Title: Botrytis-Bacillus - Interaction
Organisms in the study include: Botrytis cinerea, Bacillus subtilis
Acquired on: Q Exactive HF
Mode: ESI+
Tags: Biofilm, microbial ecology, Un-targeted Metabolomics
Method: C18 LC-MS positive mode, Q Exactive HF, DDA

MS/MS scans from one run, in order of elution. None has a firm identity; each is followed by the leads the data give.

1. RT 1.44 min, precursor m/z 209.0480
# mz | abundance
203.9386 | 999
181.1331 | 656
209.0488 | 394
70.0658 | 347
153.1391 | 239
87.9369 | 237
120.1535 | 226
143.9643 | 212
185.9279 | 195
By mass alone: 70.0658 C4H8N+.

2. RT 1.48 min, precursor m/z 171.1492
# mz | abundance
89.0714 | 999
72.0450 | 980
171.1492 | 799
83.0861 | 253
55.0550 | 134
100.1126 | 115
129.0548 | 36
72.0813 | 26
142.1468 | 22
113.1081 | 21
C9H19N2O+; most likely C9H18N2O as [M+H]+. No structure assigned. Estimated probability 0.89.
Structure candidates for C9H18N2O [M+H]+, most likely first: 3-Cyclohexyl-1,1-dimethylurea, CN(C)C(=O)NC1CCCCC1 0.28; something else 0.72
Peaks: m/z 171.1492 precursor; m/z 100.1126 C6H14N+ (loss of C3H5NO); m/z 89.0714 C3H9N2O+ (loss of C6H10); m/z 83.0861 C6H11+ (loss of C3H8N2O); m/z 72.0450 C3H6NO+ (loss of C6H13N); m/z 55.0550 C4H7+ (loss of C5H12N2O)

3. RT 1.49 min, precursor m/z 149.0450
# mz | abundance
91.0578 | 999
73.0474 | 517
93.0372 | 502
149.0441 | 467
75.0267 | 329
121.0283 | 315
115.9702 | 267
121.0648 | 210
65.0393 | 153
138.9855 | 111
Not annotated.

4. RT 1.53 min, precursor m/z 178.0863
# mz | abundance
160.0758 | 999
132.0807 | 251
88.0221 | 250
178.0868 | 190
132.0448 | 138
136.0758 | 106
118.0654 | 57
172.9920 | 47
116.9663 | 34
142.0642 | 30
C10H12NO2+; most likely C10H11NO2 as [M+H]+. No structure assigned. Estimated probability 0.87.
Structure candidates for C10H11NO2 [M+H]+, most likely first: 3-(2-hydroxyethyl)-1,3-dihydroindol-2-one, O=C1Nc2ccccc2C1CCO 0.05; 3-hydroxy-1,3,4,5-tetrahydro-1-benzazepin-2-one, O=C1Nc2ccccc2CCC1O 0.05; 3a-Hydroxyfuroindoline, OC12CCOC1Nc1ccccc12 0.04; CC1c2ccccc2NC(=O)C1O (in silico) 0.03; something else 0.83
Peaks: m/z 178.0868 precursor; m/z 160.0758 C10H10NO+ (loss of H2O); m/z 136.0758 C8H10NO+ (loss of C2H2O); m/z 132.0807 C9H10N+ (loss of CH2O2); m/z 132.0448 C8H6NO+ (loss of C2H6O); m/z 118.0654 C8H8N+ (loss of C2H4O2)

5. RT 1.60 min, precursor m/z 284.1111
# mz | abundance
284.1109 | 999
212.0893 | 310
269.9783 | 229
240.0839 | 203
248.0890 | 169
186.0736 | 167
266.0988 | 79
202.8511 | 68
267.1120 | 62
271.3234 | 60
The ion is C16H15N2O3+. The selected precursor is its M+1 isotope peak.

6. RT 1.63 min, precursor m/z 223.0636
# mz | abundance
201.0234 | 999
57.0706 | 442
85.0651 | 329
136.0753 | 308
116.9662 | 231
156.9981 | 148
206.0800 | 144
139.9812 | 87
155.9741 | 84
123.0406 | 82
By mass alone: 85.0651 C5H9O+, 57.0706 C4H9+.

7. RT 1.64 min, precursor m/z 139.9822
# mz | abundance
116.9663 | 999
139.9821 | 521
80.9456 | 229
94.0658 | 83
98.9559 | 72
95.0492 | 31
Reads as inorganic or metal-containing ion. Estimated probability 0.65.

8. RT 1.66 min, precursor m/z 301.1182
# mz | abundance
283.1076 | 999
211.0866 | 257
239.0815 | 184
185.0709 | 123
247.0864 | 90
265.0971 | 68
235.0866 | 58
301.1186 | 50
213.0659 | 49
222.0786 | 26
[M+H]+ of C16H16N2O4; best candidate, uncertain: 3,4,5-trihydroxy-1-(9H-pyrido[3,4-b]indol-1-yl)pentan-1-one, O=C(CC(O)C(O)CO)c1nccc2c1[nH]c1ccccc12. Class: Harmala alkaloids. Estimated probability 0.64.
Structure candidates for C16H16N2O4 [M+H]+, most likely first: 3,4,5-trihydroxy-1-(9H-pyrido[3,4-b]indol-1-yl)pentan-1-one, O=C(CC(O)C(O)CO)c1nccc2c1[nH]c1ccccc12 0.64; 3,4,5-trihydroxy-2-(9H-pyrido[3,4-b]indol-1-yl)pentanal, O=CC(c1nccc2c1[nH]c1ccccc12)C(O)C(O)CO 0.03; something else 0.33
Peaks: m/z 301.1186 precursor; m/z 283.1076 C16H15N2O3+ (loss of H2O); m/z 265.0971 C16H13N2O2+ (loss of 2 H2O); m/z 247.0864 C16H11N2O+ (loss of 3 H2O); m/z 239.0815 C14H11N2O2+ (loss of C2H6O2); m/z 235.0866 C15H11N2O+ (loss of CH6O3); m/z 213.0659 C12H9N2O2+ (loss of C4H8O2); m/z 211.0866 C13H11N2O+ (loss of C3H6O3); m/z 185.0709 C11H9N2O+ (loss of C5H8O3)

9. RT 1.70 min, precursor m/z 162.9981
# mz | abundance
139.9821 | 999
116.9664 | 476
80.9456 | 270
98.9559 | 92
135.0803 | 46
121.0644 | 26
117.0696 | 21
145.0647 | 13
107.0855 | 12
Reads as inorganic or metal-containing ion. Estimated probability 0.80.

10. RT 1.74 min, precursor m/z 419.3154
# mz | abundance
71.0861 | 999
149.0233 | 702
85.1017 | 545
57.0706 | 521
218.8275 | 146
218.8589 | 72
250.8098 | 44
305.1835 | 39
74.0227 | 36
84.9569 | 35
C26H43O4+; most likely C26H42O4 as [M+H]+. No structure assigned. Class: Benzene and substituted derivatives. Estimated probability 0.96.
Structure candidates for C26H42O4 [M+H]+, most likely first: Diisononyl phthalate, CC(C)CCCCCCOC(=O)c1ccccc1C(=O)OCCCCCCC(C)C 0.30; Bis(3,5,5-trimethylhexyl) phthalate, CC(CCOC(=O)c1ccccc1C(=O)OCCC(C)CC(C)(C)C)CC(C)(C)C 0.05; bis(2,4-dimethylheptyl) benzene-1,2-dicarboxylate, CCCC(C)CC(C)COC(=O)c1ccccc1C(=O)OCC(C)CC(C)CCC 0.03; something else 0.62
Peaks: m/z 149.0233 C8H5O3+; m/z 85.1017 C6H13+; m/z 71.0861 C5H11+; m/z 57.0706 C4H9+

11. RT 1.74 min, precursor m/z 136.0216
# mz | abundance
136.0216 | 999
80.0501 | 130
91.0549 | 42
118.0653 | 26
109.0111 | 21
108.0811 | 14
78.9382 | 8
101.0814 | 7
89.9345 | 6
The ion is C7H6NS+.

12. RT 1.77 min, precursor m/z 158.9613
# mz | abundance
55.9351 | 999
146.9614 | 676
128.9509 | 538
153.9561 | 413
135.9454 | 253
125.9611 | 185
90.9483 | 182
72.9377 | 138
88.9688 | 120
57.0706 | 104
Reads as inorganic or metal-containing ion. Estimated probability 0.80.

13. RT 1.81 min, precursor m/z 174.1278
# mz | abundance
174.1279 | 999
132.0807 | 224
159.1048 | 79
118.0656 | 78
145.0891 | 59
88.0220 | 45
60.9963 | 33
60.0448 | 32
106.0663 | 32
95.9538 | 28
[M+H]+ of C12H15N; best candidate, uncertain: 2,2,4-Trimethyl-1,2-dihydroquinoline, CC1=CC(C)(C)Nc2ccccc21. Estimated probability 0.64.
Structure candidates for C12H15N [M+H]+, most likely first: 2,2,4-Trimethyl-1,2-dihydroquinoline, CC1=CC(C)(C)Nc2ccccc21 0.64; something else 0.36
Peaks: m/z 174.1279 precursor; m/z 159.1048 C11H13N+•; m/z 145.0891 C10H11N+•; m/z 132.0807 C9H10N+ (loss of C3H6); m/z 118.0656 C8H8N+ (loss of C4H8); m/z 106.0663 C7H8N+ (loss of C5H8)

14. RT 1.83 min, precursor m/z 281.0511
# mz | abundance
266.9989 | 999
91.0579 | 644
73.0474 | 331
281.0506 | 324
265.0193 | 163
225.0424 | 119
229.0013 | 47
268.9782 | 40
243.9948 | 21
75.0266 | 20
Reads as siloxane background ion. Estimated probability 0.95.

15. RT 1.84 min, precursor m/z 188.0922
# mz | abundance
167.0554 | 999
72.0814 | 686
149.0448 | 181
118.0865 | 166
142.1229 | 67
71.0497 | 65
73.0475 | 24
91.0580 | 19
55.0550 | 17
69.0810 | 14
Reads as siloxane background ion. Estimated probability 0.95.

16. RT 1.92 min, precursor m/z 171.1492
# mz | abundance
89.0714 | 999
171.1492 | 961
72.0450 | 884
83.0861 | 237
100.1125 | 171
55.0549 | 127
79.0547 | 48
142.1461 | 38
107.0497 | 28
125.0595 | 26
C9H19N2O+; most likely C9H18N2O as [M+H]+. No structure assigned. Estimated probability 0.89.
Structure candidates for C9H18N2O [M+H]+, most likely first: 3-Cyclohexyl-1,1-dimethylurea, CN(C)C(=O)NC1CCCCC1 0.27; something else 0.73
Peaks: m/z 171.1492 precursor; m/z 100.1125 C6H14N+ (loss of C3H5NO); m/z 89.0714 C3H9N2O+ (loss of C6H10); m/z 83.0861 C6H11+ (loss of C3H8N2O); m/z 79.0547 C6H7+ (loss of C3H12N2O); m/z 72.0450 C3H6NO+ (loss of C6H13N); m/z 55.0549 C4H7+ (loss of C5H12N2O)

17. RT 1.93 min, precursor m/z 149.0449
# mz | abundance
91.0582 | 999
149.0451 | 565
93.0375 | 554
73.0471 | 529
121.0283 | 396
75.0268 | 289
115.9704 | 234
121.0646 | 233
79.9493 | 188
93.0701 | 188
No annotation.

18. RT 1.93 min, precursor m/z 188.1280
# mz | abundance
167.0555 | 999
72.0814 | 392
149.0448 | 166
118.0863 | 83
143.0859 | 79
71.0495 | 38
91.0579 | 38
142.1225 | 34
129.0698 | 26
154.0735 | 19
C9H18NO3+; most likely C9H17NO3 as [M+H]+. No structure assigned. Some main peaks are unassigned, so the spectrum may be mixed.

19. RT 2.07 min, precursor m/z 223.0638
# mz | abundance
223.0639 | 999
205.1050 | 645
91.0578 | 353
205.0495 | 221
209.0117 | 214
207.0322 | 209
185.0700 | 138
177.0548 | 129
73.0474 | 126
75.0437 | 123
Reads as metal adduct ion. A better scan would help confirm this. Estimated probability 0.82.

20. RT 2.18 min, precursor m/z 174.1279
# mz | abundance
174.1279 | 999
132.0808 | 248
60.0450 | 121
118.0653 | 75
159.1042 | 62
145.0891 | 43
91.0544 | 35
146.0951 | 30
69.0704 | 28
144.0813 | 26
Likely 2,2,4-Trimethyl-1,2-dihydroquinoline, CC1=CC(C)(C)Nc2ccccc21 (C12H15N, [M+H]+). Estimated probability 0.82.
Structure candidates for C12H15N [M+H]+, most likely first: 2,2,4-Trimethyl-1,2-dihydroquinoline, CC1=CC(C)(C)Nc2ccccc21 0.82; something else 0.18
Peaks: m/z 174.1279 precursor; m/z 159.1042 C11H13N+•; m/z 145.0891 C10H11N+•; m/z 144.0813 C10H10N+ (loss of C2H6); m/z 132.0808 C9H10N+ (loss of C3H6); m/z 118.0653 C8H8N+ (loss of C4H8); m/z 91.0544 C7H7+ (loss of C5H9N); m/z 69.0704 C5H9+ (loss of C7H7N)

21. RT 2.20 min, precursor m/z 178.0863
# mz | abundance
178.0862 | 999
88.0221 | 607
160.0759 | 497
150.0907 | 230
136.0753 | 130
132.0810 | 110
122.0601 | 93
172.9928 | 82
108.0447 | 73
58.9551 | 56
The ion is C10H12NO2+. Estimated probability 0.99.
Peaks: m/z 178.0862 precursor; m/z 160.0759 C10H10NO+ (loss of H2O); m/z 150.0907 C9H12NO+ (loss of CO); m/z 136.0753 C8H10NO+ (loss of C2H2O); m/z 132.0810 C9H10N+ (loss of CH2O2); m/z 122.0601 C7H8NO+ (loss of C3H4O); m/z 108.0447 C6H6NO+ (loss of C4H6O)

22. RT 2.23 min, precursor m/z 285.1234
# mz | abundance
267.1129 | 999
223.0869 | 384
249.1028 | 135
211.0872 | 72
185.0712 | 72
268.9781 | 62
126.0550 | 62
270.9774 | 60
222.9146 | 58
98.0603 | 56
Tentatively Fusarindole D, O=C(CCC(O)CO)c1nccc2c1[nH]c1ccccc12 or a related isomer (C16H16N2O3, [M+H]+). Estimated probability 0.51.
Structure candidates for C16H16N2O3 [M+H]+, most likely first: Fusarindole D, O=C(CCC(O)CO)c1nccc2c1[nH]c1ccccc12 0.31; Fusarindole E, O=C(c1nccc2c1[nH]c1ccccc12)C(O)CCCO 0.08; CC(O)C(O)CC(=O)c1nccc2c1[nH]c1ccccc12 (in silico) 0.03; something else 0.58
Peaks: m/z 267.1129 C16H15N2O2+ (loss of H2O); m/z 249.1028 C16H13N2O+ (loss of 2 H2O); m/z 223.0869 C14H11N2O+ (loss of C2H6O2); m/z 211.0872 C13H11N2O+ (loss of C3H6O2); m/z 185.0712 C11H9N2O+ (loss of C5H8O2); m/z 126.0550 C6H8NO2+ (loss of C10H9NO); m/z 98.0603 C5H8NO+ (loss of C11H9NO2)

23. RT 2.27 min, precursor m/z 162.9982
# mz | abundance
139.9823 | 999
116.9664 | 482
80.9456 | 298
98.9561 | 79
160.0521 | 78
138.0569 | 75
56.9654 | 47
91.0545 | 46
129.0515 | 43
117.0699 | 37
Reads as inorganic or metal-containing ion. Estimated probability 0.80.

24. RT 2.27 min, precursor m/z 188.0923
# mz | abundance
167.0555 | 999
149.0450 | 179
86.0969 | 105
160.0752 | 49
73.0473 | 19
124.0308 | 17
Reads as siloxane background ion. Estimated probability 0.95.

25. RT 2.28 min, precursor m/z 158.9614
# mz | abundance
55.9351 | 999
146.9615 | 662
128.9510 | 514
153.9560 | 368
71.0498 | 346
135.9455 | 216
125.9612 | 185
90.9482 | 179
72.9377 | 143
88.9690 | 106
Reads as inorganic or metal-containing ion. Estimated probability 0.80.

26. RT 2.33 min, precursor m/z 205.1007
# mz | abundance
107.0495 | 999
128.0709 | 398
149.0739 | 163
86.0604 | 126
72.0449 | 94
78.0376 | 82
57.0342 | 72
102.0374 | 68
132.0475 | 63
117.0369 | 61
C8H17N2O2S+; most likely C8H16N2O2S as [M+H]+. No structure assigned. A better scan would help confirm this. Estimated probability 0.88.
Peaks: m/z 149.0739 C5H13N2OS+ (loss of C3H4O); m/z 132.0475 C5H10NOS+ (loss of C3H7NO); m/z 128.0709 C6H10NO2+ (loss of C2H7NS); m/z 117.0369 C5H9OS+ (loss of C3H8N2O); m/z 107.0495 C7H7O+ (loss of CH10N2OS); m/z 102.0374 C4H8NS+ (loss of C4H9NO2); m/z 86.0604 C4H8NO+ (loss of C4H9NOS); m/z 78.0376 C2H8NS+ (loss of C6H9NO2); m/z 72.0449 C3H6NO+ (loss of C5H11NOS); m/z 57.0342 C3H5O+ (loss of C5H12N2OS)

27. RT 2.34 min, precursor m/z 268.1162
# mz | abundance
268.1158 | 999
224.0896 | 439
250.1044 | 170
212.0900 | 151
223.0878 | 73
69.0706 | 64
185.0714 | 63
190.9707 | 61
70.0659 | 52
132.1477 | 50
The ion is C16H15N2O2+. The selected precursor is its M+1 isotope peak.

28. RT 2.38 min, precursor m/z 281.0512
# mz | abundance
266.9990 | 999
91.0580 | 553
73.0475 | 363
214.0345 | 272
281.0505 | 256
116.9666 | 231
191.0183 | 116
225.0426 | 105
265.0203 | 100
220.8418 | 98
Reads as siloxane background ion. Estimated probability 0.95.

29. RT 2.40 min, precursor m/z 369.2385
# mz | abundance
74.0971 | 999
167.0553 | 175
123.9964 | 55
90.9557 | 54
Tentative composition C19H33N2O5+. Estimated probability 0.58.
Structure candidates for C19H32N2O5 [M+H]+, most likely first: Perindopril, CCCC(NC(C)C(=O)N1C(C(=O)O)CC2CCCCC21)C(=O)OCC 0.10; something else 0.90
Peaks: m/z 74.0971 C4H12N+

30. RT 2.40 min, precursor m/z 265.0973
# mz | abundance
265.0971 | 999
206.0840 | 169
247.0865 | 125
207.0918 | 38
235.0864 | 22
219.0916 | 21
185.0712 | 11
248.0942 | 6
Likely Perlolyrine, OCc1ccc(-c2nccc3c2[nH]c2ccccc23)o1 (C16H12N2O2, [M+H]+). Estimated probability 0.73.
Structure candidates for C16H12N2O2 [M+H]+, most likely first: Perlolyrine, OCc1ccc(-c2nccc3c2[nH]c2ccccc23)o1 0.73; something else 0.27
Peaks: m/z 265.0971 precursor; m/z 247.0865 C16H11N2O+ (loss of H2O); m/z 235.0864 C15H11N2O+ (loss of CH2O); m/z 219.0916 C15H11N2+ (loss of CH2O2); m/z 207.0918 C14H11N2+ (loss of C2H2O2); m/z 206.0840 C14H10N2+•; m/z 185.0712 C11H9N2O+ (loss of C5H4O)

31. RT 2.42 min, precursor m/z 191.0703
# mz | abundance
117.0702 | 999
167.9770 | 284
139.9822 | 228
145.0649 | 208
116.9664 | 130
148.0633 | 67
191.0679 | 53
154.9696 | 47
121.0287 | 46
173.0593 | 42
The ion is C11H11O3+. A better scan would help confirm this. Estimated probability 0.98.
Peaks: m/z 173.0593 C11H9O2+ (loss of H2O); m/z 145.0649 C10H9O+ (loss of CH2O2); m/z 121.0287 C7H5O2+ (loss of C4H6O); m/z 117.0702 C9H9+ (loss of C2H2O3)

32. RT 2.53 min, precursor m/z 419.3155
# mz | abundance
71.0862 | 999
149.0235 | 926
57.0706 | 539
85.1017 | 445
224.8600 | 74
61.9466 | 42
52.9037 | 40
C26H43O4+; most likely C26H42O4 as [M+H]+. No structure assigned. Class: Benzene and substituted derivatives. Estimated probability 0.98.
Structure candidates for C26H42O4 [M+H]+, most likely first: Diisononyl phthalate, CC(C)CCCCCCOC(=O)c1ccccc1C(=O)OCCCCCCC(C)C 0.30; Bis(3,5,5-trimethylhexyl) phthalate, CC(CCOC(=O)c1ccccc1C(=O)OCCC(C)CC(C)(C)C)CC(C)(C)C 0.05; bis(2,4-dimethylheptyl) benzene-1,2-dicarboxylate, CCCC(C)CC(C)COC(=O)c1ccccc1C(=O)OCC(C)CC(C)CCC 0.03; something else 0.62
Peaks: m/z 149.0235 C8H5O3+; m/z 85.1017 C6H13+; m/z 71.0862 C5H11+; m/z 57.0706 C4H9+

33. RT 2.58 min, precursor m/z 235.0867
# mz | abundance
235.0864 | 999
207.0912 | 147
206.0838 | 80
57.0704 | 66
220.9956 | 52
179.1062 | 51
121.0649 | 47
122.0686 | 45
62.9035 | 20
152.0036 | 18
Tentative composition C15H11N2O+.

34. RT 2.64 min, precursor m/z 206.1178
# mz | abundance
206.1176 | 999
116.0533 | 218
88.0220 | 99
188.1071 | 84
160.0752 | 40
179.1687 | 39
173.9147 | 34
The ion is C12H16NO2+. A better scan would help confirm this.
